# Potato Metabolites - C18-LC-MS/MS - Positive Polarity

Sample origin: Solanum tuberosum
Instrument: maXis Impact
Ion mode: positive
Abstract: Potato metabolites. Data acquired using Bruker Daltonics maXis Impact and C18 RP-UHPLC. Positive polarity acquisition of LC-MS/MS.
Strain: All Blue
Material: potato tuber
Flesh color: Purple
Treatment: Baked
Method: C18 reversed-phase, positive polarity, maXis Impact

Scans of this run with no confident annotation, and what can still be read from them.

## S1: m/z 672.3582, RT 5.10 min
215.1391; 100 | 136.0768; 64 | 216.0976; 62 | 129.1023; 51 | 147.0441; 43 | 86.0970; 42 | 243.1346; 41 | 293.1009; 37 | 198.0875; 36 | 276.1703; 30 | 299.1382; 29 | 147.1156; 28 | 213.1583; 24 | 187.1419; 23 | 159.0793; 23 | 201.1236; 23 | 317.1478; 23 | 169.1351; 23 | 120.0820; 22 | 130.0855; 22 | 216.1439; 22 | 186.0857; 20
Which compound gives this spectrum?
By mass alone: 86.0970 C5H12N+. Possible markers: 86.0970 (leucine or isoleucine immonium).

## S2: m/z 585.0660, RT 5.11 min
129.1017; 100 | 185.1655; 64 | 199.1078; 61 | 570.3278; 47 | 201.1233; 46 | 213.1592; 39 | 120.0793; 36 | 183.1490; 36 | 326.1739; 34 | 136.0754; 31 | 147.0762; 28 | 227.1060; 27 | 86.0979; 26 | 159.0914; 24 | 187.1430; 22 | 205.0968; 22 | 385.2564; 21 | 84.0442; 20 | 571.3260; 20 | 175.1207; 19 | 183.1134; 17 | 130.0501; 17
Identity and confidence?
By mass alone: 159.0914 C10H11N2+, 147.0762 C5H11N2O3+, 130.0501 C5H8NO3+, 84.0442 C4H6NO+. Possible markers: 159.0914 (tryptophan immonium), 84.0442 (glutamate or glutamine fragment).

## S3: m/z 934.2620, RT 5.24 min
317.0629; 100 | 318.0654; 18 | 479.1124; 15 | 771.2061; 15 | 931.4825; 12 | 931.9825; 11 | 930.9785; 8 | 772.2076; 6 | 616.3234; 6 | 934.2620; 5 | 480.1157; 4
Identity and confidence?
Best ion formula, uncertain: C42H48NO23+.

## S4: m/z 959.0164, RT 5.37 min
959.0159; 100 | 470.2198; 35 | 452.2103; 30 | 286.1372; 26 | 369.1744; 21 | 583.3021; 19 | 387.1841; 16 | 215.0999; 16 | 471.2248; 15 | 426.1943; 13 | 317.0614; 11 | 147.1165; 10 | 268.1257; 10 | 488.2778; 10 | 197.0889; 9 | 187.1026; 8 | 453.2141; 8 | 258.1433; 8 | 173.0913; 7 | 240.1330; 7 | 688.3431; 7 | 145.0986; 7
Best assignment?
By mass alone: 147.1165 C11H15+.

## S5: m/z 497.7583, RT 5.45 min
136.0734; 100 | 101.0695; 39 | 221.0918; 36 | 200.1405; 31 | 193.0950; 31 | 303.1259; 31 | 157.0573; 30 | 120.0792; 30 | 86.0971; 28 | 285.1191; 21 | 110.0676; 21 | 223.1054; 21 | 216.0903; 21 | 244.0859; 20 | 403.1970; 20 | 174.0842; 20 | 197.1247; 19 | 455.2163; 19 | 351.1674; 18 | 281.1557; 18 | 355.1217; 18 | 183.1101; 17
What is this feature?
By mass alone: 86.0971 C5H12N+. Possible markers: 86.0971 (leucine or isoleucine immonium).

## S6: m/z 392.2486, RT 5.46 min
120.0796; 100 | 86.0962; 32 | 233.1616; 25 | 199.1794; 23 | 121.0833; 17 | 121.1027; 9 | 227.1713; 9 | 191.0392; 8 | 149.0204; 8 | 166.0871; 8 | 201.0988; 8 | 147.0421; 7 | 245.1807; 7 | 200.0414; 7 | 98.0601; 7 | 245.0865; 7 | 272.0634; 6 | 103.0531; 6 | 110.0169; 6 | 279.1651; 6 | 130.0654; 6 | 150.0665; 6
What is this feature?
By mass alone: 130.0654 C9H8N+, 86.0962 C5H12N+. Possible markers: 86.0962 (leucine or isoleucine immonium).

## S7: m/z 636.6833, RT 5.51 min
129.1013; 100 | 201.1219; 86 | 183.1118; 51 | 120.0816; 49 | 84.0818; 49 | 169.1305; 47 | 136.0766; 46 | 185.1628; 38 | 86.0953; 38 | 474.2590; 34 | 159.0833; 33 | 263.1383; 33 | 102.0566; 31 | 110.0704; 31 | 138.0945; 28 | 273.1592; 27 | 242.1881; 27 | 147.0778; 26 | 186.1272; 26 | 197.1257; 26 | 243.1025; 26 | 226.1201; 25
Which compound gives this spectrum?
By mass alone: 136.0766 C8H10NO+, 86.0953 C5H12N+, 84.0818 C5H10N+. Possible markers: 136.0766 (tyrosine immonium), 86.0953 (leucine or isoleucine immonium), 84.0818 (lysine or pipecolate immonium).

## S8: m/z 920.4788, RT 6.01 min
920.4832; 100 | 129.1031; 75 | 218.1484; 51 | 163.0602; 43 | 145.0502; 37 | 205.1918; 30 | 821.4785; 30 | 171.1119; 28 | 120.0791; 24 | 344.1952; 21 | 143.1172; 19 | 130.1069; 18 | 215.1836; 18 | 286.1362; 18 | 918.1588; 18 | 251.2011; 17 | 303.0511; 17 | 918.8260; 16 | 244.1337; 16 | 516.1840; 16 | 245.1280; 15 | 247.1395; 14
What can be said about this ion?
Unknown.
